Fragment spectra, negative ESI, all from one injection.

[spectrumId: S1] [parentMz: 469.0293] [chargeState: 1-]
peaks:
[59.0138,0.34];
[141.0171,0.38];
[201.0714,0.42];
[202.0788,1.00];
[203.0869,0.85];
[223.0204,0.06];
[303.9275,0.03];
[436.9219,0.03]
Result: Probably not a sample metabolite as such: salt cluster ion, C12H18O12Na5-. This scan alone may not settle the call. Estimated probability 0.90. Retention time: 264 s. Energy setting: 40.

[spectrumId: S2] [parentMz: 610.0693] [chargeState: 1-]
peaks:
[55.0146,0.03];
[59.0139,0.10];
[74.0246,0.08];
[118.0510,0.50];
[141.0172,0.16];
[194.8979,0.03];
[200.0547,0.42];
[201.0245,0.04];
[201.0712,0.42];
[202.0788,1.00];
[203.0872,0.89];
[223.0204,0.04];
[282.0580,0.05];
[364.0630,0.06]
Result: Fragments with one fitting formula: 118.0510 C4H8NO3-, 74.0246 C2H4NO2-, 59.0139 C2H3O2-. No formula scored well. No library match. Retention time: 257 s. Energy setting: 40.

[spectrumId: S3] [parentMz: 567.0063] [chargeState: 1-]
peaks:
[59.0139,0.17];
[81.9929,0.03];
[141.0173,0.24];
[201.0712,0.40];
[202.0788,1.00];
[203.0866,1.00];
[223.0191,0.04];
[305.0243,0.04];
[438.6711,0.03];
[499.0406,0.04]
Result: Probably not a sample metabolite as such: salt cluster ion, C14H21O14Na5K-. Estimated probability 0.56. Retention time: 262 s. Energy setting: 40.

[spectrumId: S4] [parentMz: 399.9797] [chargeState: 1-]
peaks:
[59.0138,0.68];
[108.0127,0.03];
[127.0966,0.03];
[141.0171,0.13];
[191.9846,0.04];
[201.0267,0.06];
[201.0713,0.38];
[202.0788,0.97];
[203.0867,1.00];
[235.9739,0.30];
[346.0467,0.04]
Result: Probably not a sample metabolite as such: salt cluster ion, C8H14NO10PNa2K-. This scan alone may not settle the call. Estimated probability 0.82. Retention time: 262 s. Energy setting: 40.

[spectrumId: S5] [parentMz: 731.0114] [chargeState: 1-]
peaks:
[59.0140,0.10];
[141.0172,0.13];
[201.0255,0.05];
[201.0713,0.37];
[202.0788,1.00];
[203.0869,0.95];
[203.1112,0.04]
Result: Probably not a sample metabolite as such: salt cluster ion, C16H27O20PNa7-. Estimated probability 0.61. Retention time: 260 s. Energy setting: 40.

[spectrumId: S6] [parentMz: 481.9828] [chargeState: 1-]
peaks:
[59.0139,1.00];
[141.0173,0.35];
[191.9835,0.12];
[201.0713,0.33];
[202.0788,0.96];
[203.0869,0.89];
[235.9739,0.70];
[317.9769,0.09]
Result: Probably not a sample metabolite as such: copper adduct ion, CuC15H17NO11S-. Estimated probability 0.55. Retention time: 258 s. Energy setting: 40.

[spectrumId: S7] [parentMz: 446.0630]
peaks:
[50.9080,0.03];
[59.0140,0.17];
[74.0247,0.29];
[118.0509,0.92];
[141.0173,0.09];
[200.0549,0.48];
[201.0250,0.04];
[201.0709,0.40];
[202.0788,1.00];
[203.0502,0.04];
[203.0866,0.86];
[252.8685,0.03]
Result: Fragments with one fitting formula: 118.0509 C4H8NO3-, 74.0247 C2H4NO2-, 59.0140 C2H3O2-. Possible markers: 74.0247 (glycinate). No formula scored well. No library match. Retention time: 257 s. Energy setting: 40.

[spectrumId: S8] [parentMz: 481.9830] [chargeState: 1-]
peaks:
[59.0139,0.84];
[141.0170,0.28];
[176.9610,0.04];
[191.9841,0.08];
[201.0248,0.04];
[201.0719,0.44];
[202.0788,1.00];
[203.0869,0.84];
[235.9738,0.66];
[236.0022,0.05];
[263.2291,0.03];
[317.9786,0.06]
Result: Probably not a sample metabolite as such: copper adduct ion, CuC15H17NO11S-. Estimated probability 0.55. Retention time: 264 s. Energy setting: 40.

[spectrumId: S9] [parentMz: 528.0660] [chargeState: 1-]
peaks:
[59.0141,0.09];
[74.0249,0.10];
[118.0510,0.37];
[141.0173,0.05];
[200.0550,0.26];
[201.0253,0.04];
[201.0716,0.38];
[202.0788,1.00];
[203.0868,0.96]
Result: Fragments with one fitting formula: 118.0510 C4H8NO3-, 74.0249 C2H4NO2-, 59.0141 C2H3O2-. No formula scored well. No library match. Retention time: 258 s. Energy setting: 40.

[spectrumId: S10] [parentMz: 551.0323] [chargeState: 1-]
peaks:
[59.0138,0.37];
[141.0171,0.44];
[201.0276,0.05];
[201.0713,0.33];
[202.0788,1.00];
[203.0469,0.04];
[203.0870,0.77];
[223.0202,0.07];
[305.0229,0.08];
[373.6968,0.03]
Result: Probably not a sample metabolite as such: salt cluster ion, C14H21O14Na6-. This scan alone may not settle the call. Estimated probability 0.92. Retention time: 261 s. Energy setting: 40.

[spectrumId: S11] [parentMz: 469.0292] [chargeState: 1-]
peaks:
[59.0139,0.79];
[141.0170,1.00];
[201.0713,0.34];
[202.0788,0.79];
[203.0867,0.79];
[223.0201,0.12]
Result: Probably not a sample metabolite as such: salt cluster ion, C12H18O12Na5-. This scan alone may not settle the call. Estimated probability 0.90. Retention time: 259 s. Energy setting: 40.

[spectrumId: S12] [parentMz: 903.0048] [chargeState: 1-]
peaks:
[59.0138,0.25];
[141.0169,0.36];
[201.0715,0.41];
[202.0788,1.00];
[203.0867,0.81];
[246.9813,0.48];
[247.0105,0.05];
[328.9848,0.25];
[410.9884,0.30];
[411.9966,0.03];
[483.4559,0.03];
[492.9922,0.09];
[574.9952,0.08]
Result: Probably not a sample metabolite as such: salt cluster ion, C20H33O24Na9K-. This scan alone may not settle the call. Estimated probability 0.74. Retention time: 257 s. Energy setting: 40.

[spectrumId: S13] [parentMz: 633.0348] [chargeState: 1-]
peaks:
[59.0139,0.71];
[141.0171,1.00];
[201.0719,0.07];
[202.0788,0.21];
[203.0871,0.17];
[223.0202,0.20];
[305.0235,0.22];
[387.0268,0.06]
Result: Tentative composition C16H24N2NaO19P2-. This ion alone may not settle the call. Estimated probability 0.68. Retention time: 256 s. Energy setting: 40.
Peaks: 59.0139 = C2H3O2-; 141.0171 = C4H6NaO4-

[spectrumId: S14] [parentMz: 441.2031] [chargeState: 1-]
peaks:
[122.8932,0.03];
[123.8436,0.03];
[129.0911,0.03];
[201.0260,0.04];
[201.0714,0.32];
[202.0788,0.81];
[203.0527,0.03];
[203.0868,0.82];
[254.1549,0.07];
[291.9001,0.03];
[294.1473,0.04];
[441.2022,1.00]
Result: Tentative formulas, best first: C24H29N2O6- (69% of fragment height). The first would be C24H30N2O6 as [M-H]-. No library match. Retention time: 263 s. Energy setting: 40.

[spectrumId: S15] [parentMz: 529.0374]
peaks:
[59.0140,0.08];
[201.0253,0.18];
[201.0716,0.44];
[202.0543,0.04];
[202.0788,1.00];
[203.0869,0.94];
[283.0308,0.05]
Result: Fragments with one fitting formula: 59.0140 C2H3O2-. Tentative formulas, best first: C22H13N2O14- (79% of fragment height). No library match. Retention time: 260 s. Energy setting: 40.

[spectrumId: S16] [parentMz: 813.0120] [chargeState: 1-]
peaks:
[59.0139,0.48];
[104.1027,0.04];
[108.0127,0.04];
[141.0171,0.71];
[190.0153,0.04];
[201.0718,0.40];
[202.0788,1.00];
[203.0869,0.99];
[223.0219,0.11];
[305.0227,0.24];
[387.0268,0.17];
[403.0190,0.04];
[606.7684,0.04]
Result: Probably not a sample metabolite as such: salt cluster ion, C20H30O20Na8K-. Estimated probability 0.65. Retention time: 257 s. Energy setting: 40.

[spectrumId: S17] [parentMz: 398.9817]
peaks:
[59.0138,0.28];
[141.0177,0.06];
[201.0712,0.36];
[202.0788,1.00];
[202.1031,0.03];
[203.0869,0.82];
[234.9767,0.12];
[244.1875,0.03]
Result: Probably not a sample metabolite as such: copper adduct ion, CuC12H16O9S-. Estimated probability 0.55. Retention time: 265 s. Energy setting: 40.

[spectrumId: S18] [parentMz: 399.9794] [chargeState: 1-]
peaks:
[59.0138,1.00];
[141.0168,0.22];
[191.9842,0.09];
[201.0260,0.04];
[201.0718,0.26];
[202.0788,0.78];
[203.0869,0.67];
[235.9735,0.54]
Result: Probably not a sample metabolite as such: salt cluster ion, C8H14NO10PNa2K-. Estimated probability 0.84. Retention time: 257 s. Energy setting: 40.

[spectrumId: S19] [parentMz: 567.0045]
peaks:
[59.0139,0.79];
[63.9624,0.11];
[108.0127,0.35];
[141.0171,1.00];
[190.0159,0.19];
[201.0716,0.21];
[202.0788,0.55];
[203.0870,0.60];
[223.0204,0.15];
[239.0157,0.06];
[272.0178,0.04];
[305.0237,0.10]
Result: Probably not a sample metabolite as such: salt cluster ion, C14H21O14Na5K-. Estimated probability 0.56. Retention time: 256 s. Energy setting: 40.

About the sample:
Instrument: Thermo Orbitrap Exploris 120
Preparation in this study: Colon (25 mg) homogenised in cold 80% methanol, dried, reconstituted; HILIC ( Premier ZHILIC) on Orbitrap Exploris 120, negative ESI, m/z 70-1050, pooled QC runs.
Run type: pooled QC
Sample: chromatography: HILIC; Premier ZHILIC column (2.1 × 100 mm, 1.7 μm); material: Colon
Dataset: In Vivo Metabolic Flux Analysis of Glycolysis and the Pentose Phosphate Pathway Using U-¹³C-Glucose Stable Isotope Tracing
